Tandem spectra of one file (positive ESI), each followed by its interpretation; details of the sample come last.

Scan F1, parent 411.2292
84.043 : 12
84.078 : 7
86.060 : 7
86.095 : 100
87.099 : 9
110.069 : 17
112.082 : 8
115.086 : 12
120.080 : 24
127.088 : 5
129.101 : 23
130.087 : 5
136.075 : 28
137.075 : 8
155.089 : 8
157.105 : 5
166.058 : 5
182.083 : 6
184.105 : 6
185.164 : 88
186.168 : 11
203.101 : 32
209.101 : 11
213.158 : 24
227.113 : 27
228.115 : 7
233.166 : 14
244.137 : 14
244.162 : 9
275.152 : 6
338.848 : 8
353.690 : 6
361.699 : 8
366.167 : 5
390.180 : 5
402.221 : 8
Low-mass fragments fit 130.087 C6H12NO2+, 115.086 C5H11N2O+, 86.095 C5H12N+, 86.060 C4H8NO+. Commonly read as 86.095 (leucine or isoleucine immonium), though other structures fit. RT 2.2 min.

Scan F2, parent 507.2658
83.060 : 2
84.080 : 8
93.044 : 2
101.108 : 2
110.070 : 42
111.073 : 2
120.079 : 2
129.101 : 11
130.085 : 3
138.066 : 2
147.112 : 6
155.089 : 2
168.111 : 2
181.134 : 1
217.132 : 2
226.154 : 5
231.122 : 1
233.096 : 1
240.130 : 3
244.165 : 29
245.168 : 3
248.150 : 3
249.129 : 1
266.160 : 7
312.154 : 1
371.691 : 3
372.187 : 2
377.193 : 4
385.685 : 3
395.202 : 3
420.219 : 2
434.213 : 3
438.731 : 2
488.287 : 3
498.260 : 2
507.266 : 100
Low-mass fragments fit 147.112 C6H15N2O2+, 84.080 C5H10N+. Commonly read as 84.080 (lysine or pipecolate immonium), though other structures fit. RT 2.2 min.

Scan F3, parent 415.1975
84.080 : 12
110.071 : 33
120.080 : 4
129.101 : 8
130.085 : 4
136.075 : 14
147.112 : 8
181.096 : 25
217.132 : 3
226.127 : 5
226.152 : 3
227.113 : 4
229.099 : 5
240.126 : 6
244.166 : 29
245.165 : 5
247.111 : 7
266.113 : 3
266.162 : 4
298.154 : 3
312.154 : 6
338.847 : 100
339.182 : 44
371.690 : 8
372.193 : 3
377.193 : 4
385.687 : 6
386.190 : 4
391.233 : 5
Ion C21H27N4O5+, likely [M+H]+ of C21H26N4O5; structure open. A better scan would help confirm this. RT 2.2 min.
Peak assignments: m/z 84.080 C5H10N+ | m/z 110.071 C5H8N3+ | m/z 129.101 C6H13N2O+ | m/z 136.075 C8H10NO+ | m/z 147.112 C6H15N2O2+ | m/z 181.096 C9H13N2O2+ | m/z 227.113 C9H15N4O3+ (loss of C12H12O2) | m/z 229.099 C18H13+ (loss of C3H14N4O5) | m/z 244.166 C11H22N3O3+ (loss of C10H5NO2) | m/z 245.165 C15H21N2O+ (loss of C6H6N2O4) | m/z 247.111 C18H15O+ (loss of C3H12N4O4) | m/z 312.154 C14H22N3O5+ (loss of C7H5N) | m/z 339.182 C19H23N4O2+ (loss of C2H4O3)

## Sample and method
Organism listed for the study: Homo sapiens
MS platform: maXis
Preparation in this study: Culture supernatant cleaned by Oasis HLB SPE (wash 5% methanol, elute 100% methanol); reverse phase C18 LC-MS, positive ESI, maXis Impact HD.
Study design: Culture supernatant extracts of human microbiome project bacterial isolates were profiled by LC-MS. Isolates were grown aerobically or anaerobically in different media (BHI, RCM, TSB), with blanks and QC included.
Setting: anaerobic
Strain: Clostridium orbiscindens 1 3 50AFAA
Material: culture supernatant
Medium: brain heart infusion broth
Extract: SPE, 100% methanol elution
Method: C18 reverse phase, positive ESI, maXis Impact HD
Study: HMP cultures full set
Tags: bacteria, cultures, gut
